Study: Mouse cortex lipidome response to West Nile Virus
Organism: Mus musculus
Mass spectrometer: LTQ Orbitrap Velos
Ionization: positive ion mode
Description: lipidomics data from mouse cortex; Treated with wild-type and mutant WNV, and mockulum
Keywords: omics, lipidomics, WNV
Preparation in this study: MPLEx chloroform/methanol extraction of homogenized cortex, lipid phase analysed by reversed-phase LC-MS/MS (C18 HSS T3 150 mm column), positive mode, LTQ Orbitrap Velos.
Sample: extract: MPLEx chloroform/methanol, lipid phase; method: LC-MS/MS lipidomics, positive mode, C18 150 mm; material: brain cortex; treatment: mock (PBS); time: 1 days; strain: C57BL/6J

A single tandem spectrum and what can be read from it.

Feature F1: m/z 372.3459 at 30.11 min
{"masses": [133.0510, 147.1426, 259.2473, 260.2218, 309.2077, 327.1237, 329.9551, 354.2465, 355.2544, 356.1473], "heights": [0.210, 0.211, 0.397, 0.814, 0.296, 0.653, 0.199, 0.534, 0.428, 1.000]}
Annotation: Best ion formula, uncertain: C22H46NO3+. Some main peaks are unassigned, so the spectrum may be mixed.
